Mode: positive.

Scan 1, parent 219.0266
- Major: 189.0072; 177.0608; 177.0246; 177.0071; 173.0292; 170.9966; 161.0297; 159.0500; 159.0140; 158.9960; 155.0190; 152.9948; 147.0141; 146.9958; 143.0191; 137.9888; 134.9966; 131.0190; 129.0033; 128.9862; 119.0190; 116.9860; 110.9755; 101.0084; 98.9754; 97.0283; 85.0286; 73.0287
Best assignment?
Tentative composition C9H8NaO5+. Another ion of the same compound would help confirm this. Some main peaks are unassigned, so the spectrum may be mixed. Observed at 0.3 min.

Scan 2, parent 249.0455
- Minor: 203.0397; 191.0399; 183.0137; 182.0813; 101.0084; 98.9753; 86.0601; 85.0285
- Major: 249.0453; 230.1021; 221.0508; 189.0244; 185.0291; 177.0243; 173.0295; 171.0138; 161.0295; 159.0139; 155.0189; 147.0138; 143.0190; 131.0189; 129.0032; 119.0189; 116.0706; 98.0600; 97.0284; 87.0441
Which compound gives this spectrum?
Neutral losses: CO to 221.0508, C2H4O2 to 189.0244, CH2O2 + H2O to 185.0291. Formula: undetermined. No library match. Observed at 0.3 min.

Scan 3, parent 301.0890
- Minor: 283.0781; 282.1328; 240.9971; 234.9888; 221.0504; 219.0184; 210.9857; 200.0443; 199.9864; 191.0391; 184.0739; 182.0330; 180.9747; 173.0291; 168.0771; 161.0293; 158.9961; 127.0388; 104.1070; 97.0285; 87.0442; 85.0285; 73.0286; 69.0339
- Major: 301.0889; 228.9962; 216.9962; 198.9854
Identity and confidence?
Low-mass fragments fit 85.0285 C4H5O2+. Ranked ion formulas (unconfirmed): C11H18NaO8+ 0.39. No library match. Observed at 0.3 min.

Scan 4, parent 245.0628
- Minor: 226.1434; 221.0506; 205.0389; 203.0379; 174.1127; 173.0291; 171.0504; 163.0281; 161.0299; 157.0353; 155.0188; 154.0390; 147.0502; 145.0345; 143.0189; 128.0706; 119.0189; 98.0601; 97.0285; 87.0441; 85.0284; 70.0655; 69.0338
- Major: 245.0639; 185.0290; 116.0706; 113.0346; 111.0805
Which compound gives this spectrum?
Low-mass fragments fit 113.0346 C4H5N2O2+, 98.0601 C5H8NO+, 87.0441 C4H7O2+, 85.0284 C4H5O2+, 69.0338 C4H5O+. Formula: undetermined. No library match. Observed at 0.3 min.

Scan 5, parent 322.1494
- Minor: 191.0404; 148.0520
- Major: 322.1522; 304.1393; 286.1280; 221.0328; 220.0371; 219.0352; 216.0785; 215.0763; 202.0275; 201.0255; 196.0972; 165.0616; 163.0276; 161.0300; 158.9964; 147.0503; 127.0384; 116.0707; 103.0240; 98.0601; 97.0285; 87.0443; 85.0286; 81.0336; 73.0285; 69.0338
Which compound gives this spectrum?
Neutral losses: H2O to 304.1393, 2 H2O to 286.1280. Low-mass fragments fit 116.0707 C5H10NO2+, 98.0601 C5H8NO+, 97.0285 C5H5O2+, 87.0443 C4H7O2+, 85.0286 C4H5O2+, 81.0336 C5H5O+, 73.0285 C3H5O2+, 69.0338 C4H5O+. Formula: undetermined. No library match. Observed at 0.3 min.

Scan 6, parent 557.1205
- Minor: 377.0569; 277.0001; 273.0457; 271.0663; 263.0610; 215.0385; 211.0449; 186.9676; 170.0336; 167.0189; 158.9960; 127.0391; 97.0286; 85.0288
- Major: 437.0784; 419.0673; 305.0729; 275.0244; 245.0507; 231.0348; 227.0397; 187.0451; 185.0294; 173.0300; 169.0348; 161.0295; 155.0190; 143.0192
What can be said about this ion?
Low-mass fragments fit 127.0391 C6H7O3+, 97.0286 C5H5O2+, 85.0288 C4H5O2+. Formula: undetermined. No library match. Observed at 0.3 min.

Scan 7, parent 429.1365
- Minor: 423.8456; 411.1695; 410.1621; 349.0802; 308.9766; 266.9647; 266.1022; 266.0755 [C11H15NaO6+•]; 248.1131; 221.2436; 185.0421 [C6H10NaO5+]; 182.0824; 137.0606 [C8H9O2+]; 127.0389 [C6H7O3+]; 116.0702; 111.9334; 97.0284 [C5H5O2+]; 87.0441 [C4H7O2+]; 85.0286 [C4H5O2+]; 69.0340 [C4H5O+]
- Major: 429.1375 [C17H26NaO11+ (precursor)]; 267.0842 [C11H16NaO6+]; 205.0473 [C9H10NaO4+]; 136.0617
What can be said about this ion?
Tentatively COc1cc(C(O)C(O)CO)cc(OC)c1OC1OC(CO)C(O)C(O)C1O or a related isomer (C17H26O11, [M+Na]+). Confidence 0.56. Observed at 0.3 min.
Structure candidates for C17H26O11 [M+Na]+, most likely first: COc1cc(C(O)C(O)CO)cc(OC)c1OC1OC(CO)C(O)C(O)C1O (56%) | none of these (44%)

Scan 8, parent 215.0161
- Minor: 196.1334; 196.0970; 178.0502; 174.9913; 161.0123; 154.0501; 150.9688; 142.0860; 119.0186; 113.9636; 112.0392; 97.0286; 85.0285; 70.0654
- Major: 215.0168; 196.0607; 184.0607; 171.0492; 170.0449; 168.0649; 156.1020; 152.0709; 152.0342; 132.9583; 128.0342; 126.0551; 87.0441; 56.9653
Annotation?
Tentative composition C6H8NaO7+. The call may need more than this one scan. Observed at 0.4 min.

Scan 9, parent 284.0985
- Minor: 266.1389; 266.0660; 252.0861; 248.0915; 238.0718; 226.1077; 224.0924; 220.0978; 208.0968; 204.0659; 193.0493; 180.0655; 172.9518; 169.0493; 130.0497; 126.0551 [C6H8NO2+]; 124.0397; 108.0445 [C6H6NO+]; 97.0282; 85.0285 [C4H5O2+]; 81.0336; 71.0493; 70.0655; 69.0338; 56.9652
- Major: 266.1025; 152.0569 [C5H6N5O+]; 87.0442 [C4H7O2+]
Which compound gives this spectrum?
C10H14N5O5+; most likely C10H13N5O5 as [M+H]+. No structure assigned. Confidence 0.88. Observed at 0.4 min.
Structure candidates for C10H13N5O5 [M+H]+, most likely first: Crotonoside, Nc1nc(O)nc2c1ncn2C1OC(CO)C(O)C1O (10%) | Guanosine, Nc1nc2c(ncn2C2OC(CO)C(O)C2O)c(=O)[nH]1 (5%) | none of these (85%)

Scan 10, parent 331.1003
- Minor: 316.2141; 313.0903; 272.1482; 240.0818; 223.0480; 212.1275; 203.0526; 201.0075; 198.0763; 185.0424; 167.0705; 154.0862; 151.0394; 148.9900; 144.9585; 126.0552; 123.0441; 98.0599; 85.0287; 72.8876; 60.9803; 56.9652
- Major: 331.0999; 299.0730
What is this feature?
Neutral losses: H2O to 313.0903, C6H10O4 to 185.0424. Low-mass fragments fit 154.0862 C8H12NO2+, 126.0552 C6H8NO2+, 123.0441 C7H7O2+, 98.0599 C5H8NO+, 85.0287 C4H5O2+. Formula: undetermined. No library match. Observed at 0.4 min.

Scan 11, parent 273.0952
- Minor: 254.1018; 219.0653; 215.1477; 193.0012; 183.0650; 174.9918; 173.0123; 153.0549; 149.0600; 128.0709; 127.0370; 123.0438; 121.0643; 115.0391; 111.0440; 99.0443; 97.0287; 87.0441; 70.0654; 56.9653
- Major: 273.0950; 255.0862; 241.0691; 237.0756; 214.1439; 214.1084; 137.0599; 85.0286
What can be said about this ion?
Neutral losses: CH4O to 241.0691, 2 H2O to 237.0756, C6H10O4 to 127.0370. Low-mass fragments fit 153.0549 C8H9O3+, 128.0709 C6H10NO2+, 115.0391 C5H7O3+, 111.0440 C6H7O2+, 99.0443 C5H7O2+, 97.0287 C5H5O2+, 87.0441 C4H7O2+, 85.0286 C4H5O2+, 70.0654 C4H8N+. Commonly read as 70.0654 (proline immonium), though other structures fit. Formula: undetermined. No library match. Observed at 0.4 min.

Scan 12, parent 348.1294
- Minor: 304.1102; 277.0930 [C12H13N4O4+ (loss of C3H5NO)]; 255.8966; 231.0866; 229.0010; 217.0915; 217.0723; 199.0615; 189.0076; 188.0819 [C10H10N3O+]; 186.0667; 179.0948; 173.0117; 146.9818; 130.0863; 104.1069; 97.0285
- Major: 348.1315 [C15H18N5O5+ (precursor)]; 303.1082 [C14H15N4O4+ (loss of CH3NO)]; 259.0833 [C12H11N4O3+ (loss of C3H7NO2)]; 216.0884 [C10H10N5O+]; 214.0611 [C11H8N3O2+]; 203.0923; 176.0819 [C9H10N3O+]
What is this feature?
Likely Kinetin Riboside, OCC1OC(n2cnc3c(NCc4ccco4)ncnc32)C(O)C1O or a close isomer (C15H17N5O5, [M+H]+). Confidence 0.89. Observed at 0.4 min.
Structure candidates for C15H17N5O5 [M+H]+, most likely first: Kinetin Riboside, OCC1OC(n2cnc3c(NCc4ccco4)ncnc32)C(O)C1O (47%) | CC#Cc1nc(N)c2c(C(N)=O)cn(C3OC(CO)C(O)C3O)c2n1 (6%) | none of these (47%)

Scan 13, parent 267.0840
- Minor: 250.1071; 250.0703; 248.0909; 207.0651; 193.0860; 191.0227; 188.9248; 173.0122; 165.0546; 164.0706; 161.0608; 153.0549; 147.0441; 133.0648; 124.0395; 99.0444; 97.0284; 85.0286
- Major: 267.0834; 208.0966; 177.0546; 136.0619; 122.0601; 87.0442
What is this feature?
Composition C11H16NaO6+; not identified further. Another ion of the same compound would help confirm this. Some main peaks are unassigned, so the spectrum may be mixed. Observed at 0.4 min.

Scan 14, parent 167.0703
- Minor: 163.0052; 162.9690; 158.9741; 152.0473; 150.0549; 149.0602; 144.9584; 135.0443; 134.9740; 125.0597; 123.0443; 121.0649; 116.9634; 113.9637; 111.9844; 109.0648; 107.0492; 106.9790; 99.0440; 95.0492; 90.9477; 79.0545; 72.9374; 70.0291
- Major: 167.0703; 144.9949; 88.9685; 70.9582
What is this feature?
Tentative composition C9H11O3+. This scan alone may not settle the call. Observed at 0.4 min.

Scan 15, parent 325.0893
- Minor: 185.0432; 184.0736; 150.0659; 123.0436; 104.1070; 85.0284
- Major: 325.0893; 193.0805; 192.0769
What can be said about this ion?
Tentative composition C13H18NaO8+. This scan alone may not settle the call. Observed at 0.4 min.

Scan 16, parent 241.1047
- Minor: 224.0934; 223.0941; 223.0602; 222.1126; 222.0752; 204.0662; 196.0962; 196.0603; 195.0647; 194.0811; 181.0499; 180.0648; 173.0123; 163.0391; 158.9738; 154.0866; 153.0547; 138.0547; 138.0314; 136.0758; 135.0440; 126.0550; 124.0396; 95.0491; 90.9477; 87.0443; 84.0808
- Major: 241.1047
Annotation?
Neutral losses: H2O to 223.0941. Low-mass fragments fit 136.0758 C8H10NO+, 87.0443 C4H7O2+, 84.0808 C5H10N+. Commonly read as 136.0758 (tyrosine immonium), 84.0808 (lysine or pipecolate immonium), though other structures fit. Formula: undetermined. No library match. Observed at 0.4 min.

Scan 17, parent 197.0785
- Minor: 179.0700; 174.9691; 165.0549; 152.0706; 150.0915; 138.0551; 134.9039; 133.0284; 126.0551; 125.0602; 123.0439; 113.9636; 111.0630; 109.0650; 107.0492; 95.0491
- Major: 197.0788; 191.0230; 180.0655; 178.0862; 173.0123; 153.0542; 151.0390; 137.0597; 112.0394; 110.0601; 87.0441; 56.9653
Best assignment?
Composition C8H14NaO4+; not identified further. Another ion of the same compound would help confirm this. Observed at 0.5 min.

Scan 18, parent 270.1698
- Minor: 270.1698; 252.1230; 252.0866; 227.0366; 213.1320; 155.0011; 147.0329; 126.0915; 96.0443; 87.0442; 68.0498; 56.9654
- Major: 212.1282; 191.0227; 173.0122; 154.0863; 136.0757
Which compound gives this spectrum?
Low-mass fragments fit 154.0863 C8H12NO2+, 136.0757 C8H10NO+, 126.0915 C7H12NO+, 96.0443 C5H6NO+, 87.0442 C4H7O2+, 68.0498 C4H6N+. Formula: undetermined. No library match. Observed at 0.5 min.

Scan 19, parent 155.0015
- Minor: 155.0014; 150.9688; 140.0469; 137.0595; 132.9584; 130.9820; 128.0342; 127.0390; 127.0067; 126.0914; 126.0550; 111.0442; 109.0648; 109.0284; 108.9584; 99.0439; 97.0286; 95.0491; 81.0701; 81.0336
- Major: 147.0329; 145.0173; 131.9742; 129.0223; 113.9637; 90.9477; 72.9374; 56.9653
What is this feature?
Reads as calcium adduct ion (CaC5H7O3+). Confidence 0.52. Observed at 0.5 min.

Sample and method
MS platform: Q Exactive
Run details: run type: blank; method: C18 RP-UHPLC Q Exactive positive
Dataset: Mass Spectrometric Assessment of Swabs Used for Sample Collection
MassIVE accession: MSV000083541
